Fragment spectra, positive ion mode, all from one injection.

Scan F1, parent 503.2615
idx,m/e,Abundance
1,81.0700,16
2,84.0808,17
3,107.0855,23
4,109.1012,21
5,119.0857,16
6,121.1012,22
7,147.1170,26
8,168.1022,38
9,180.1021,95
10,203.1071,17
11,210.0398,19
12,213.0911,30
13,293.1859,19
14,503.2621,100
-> Fragments with one fitting formula: 168.1022 C9H14NO2+, 147.1170 C11H15+, 121.1012 C9H13+, 119.0857 C9H11+, 109.1012 C8H13+, 107.0855 C8H11+, 84.0808 C5H10N+, 81.0700 C6H9+. Often a marker: 84.0808 (lysine or pipecolate immonium); isomers are possible. It comes off at 3.6 min.

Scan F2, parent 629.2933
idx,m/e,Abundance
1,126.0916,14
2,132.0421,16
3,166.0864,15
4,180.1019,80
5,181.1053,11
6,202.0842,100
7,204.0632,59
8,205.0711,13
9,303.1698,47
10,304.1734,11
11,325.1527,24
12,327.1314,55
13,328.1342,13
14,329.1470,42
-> Best ion formula, uncertain: C33H42N4NaO7+. Estimated probability 0.56. It comes off at 3.6 min.
Fragment ions: 126.0916 C7H12NO+ | 132.0421 C6H7NNaO+ | 166.0864 C9H12NO2+ | 180.1019 C10H14NO2+ | 202.0842 C10H13NNaO2+ | 204.0632 C9H11NNaO3+ | 205.0711 C8H13O6+ | 303.1698 C17H23N2O3+ | 325.1527 C17H22N2NaO3+ | 327.1314 C16H20N2NaO4+ | 329.1470 C16H22N2NaO4+

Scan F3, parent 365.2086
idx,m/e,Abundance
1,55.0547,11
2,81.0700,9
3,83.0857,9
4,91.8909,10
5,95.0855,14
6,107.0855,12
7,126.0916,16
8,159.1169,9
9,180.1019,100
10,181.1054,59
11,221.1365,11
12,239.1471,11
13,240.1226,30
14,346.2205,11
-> Fragments with one fitting formula: 159.1169 C12H15+, 126.0916 C7H12NO+, 107.0855 C8H11+, 95.0855 C7H11+, 83.0857 C6H11+, 81.0700 C6H9+, 55.0547 C4H7+. It comes off at 3.6 min.

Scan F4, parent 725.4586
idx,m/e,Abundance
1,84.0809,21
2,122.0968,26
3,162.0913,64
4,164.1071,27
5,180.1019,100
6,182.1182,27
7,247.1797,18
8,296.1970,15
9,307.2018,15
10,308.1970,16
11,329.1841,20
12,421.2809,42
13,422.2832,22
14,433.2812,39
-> Fragments with one fitting formula: 164.1071 C10H14NO+, 122.0968 C8H12N+, 84.0809 C5H10N+. Often a marker: 84.0809 (lysine or pipecolate immonium); isomers are possible. It comes off at 3.7 min.

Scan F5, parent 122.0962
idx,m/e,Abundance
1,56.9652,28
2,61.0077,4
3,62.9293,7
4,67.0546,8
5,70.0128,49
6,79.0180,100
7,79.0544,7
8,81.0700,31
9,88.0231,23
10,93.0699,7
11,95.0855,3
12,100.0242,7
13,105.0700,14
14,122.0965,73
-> Ion formula C8H12N+; adduct and structure open. Some main peaks are unassigned, so the spectrum may be mixed. It comes off at 3.7 min.

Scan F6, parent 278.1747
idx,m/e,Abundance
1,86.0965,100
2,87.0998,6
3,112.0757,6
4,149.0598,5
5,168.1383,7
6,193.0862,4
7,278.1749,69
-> Likely O=C(CCCCc1ccc(O)c(O)c1)N1CCCCC1 (C16H23NO3, [M+H]+). Class: Piperidines. Estimated probability 0.80. It comes off at 3.7 min.
Ranked candidates for C16H23NO3 [M+H]+: O=C(CCCCc1ccc(O)c(O)c1)N1CCCCC1 0.80 | something else 0.20
Fragment ions: 86.0965 C5H12N+ | 112.0757 C6H10NO+ | 149.0598 C9H9O2+ | 168.1383 C10H18NO+ | 278.1749 C16H24NO3+ (precursor)

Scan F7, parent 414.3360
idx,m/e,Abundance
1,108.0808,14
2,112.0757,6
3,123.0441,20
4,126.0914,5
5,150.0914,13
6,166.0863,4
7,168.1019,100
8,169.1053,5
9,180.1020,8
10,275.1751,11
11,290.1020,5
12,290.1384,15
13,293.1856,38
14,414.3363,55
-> Best ion formula, uncertain: C27H44NO2+. Class: Steroids and steroid derivatives. This scan alone may not settle the call. Estimated probability 0.83. It comes off at 3.7 min.
Ranked candidates for C27H43NO2 [M+H]+: CC(C)CCCC(C)C1CCC2C3CC(=O)C4=CC(=NO)CCC4(C)C3CCC12C 0.13 | CC(C)CCCC(C)C1CCC2C3CC(=O)C4=CNC(=O)CCC4(C)C3CCC12C 0.07 | something else 0.80
Fragment ions: 108.0808 C7H10N+ | 112.0757 C6H10NO+ | 123.0441 C7H7O2+ | 126.0914 C7H12NO+ | 150.0914 C9H12NO+ | 166.0863 C9H12NO2+ | 168.1019 C9H14NO2+ | 180.1020 C10H14NO2+ | 414.3363 C27H44NO2+ (precursor)

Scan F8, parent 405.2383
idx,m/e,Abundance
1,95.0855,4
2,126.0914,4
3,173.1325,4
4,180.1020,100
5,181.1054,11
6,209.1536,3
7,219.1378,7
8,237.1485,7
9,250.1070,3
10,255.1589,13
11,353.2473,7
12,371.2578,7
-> Formula candidates: C22H33N2O5+, score 0.33. It comes off at 3.7 min.

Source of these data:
Source: Homo sapiens
MS platform: Q Exactive
Preparation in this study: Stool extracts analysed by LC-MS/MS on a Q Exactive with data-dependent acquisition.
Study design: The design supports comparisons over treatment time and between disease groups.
Clinical group: Crohn's disease
Time: week 4
Material: feces
Project: Untargeted Metabolomics Samples UCSD
MassIVE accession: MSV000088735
